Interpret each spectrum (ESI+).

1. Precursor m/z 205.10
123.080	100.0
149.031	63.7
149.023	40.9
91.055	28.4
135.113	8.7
Formula: undetermined. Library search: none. RT 17.8 min.

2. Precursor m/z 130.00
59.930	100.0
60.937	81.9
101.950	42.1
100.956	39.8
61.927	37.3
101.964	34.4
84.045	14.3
Reads as inorganic or metal-containing ion. RT 17.8 min.

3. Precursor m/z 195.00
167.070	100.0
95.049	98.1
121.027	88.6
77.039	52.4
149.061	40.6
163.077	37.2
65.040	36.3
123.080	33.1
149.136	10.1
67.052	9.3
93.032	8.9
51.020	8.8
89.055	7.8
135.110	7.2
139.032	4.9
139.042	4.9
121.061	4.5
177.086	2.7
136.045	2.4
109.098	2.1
Formula: undetermined. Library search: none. RT 17.8 min.

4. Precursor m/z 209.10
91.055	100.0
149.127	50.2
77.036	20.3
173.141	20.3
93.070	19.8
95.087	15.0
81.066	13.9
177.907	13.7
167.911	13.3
Reads as inorganic or metal-containing ion. A better scan would help confirm this. RT 17.8 min.

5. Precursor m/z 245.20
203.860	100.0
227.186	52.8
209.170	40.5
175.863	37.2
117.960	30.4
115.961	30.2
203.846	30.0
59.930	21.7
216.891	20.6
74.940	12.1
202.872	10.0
Reads as inorganic or metal-containing ion. A better scan would help confirm this. RT 17.8 min.

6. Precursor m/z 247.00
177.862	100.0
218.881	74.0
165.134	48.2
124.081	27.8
Reads as inorganic or metal-containing ion. A better scan would help confirm this. RT 17.8 min.

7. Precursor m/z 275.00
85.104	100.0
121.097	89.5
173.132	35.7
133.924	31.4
Reads as inorganic or metal-containing ion. A better scan would help confirm this. RT 17.8 min.

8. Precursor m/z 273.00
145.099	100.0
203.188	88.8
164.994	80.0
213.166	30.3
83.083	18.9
Reads as inorganic or metal-containing ion. A better scan would help confirm this. RT 17.8 min.

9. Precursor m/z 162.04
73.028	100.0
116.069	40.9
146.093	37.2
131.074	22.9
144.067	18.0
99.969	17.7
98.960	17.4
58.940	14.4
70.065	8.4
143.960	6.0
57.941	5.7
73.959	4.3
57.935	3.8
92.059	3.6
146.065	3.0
Fragments with one fitting formula: 73.028 C3H5O2+. Formula: undetermined. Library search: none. RT 17.8 min.

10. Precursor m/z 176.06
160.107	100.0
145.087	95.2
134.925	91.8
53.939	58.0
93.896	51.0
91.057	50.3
Reads as inorganic or metal-containing ion. A better scan would help confirm this. RT 17.8 min.

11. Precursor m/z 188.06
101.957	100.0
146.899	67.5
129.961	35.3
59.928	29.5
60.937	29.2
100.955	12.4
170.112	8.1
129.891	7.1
Reads as inorganic or metal-containing ion. RT 17.8 min.

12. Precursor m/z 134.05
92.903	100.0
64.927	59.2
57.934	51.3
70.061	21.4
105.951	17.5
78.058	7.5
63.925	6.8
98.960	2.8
Reads as inorganic or metal-containing ion. RT 17.8 min.

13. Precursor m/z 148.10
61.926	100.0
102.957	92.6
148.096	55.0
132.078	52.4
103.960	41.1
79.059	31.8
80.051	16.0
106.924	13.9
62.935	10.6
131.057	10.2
Reads as inorganic or metal-containing ion. RT 17.8 min.

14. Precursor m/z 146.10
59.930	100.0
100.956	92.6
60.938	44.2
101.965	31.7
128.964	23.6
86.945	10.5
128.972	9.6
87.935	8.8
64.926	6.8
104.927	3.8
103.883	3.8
Reads as inorganic or metal-containing ion. RT 17.8 min.

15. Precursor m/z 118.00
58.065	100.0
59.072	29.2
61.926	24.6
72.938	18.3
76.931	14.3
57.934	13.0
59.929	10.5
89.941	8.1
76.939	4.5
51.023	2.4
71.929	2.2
Reads as inorganic or metal-containing ion. A better scan would help confirm this. RT 17.8 min.

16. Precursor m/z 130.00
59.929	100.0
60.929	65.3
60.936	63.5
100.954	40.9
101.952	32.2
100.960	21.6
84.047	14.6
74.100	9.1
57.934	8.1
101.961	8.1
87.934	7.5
Reads as inorganic or metal-containing ion. RT 17.8 min.

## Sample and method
Organism: Mus musculus
MS platform: ABI Sciex 5600 TripleTOF
Run details: genotype: Ahr heterozygous (Ahr+/-); material: serum; treatment: none (chow diet); chromatography: Reversed phase; ACQUITY UPLC BEH C18 (100 x 2.1mm,1.7um)
Title: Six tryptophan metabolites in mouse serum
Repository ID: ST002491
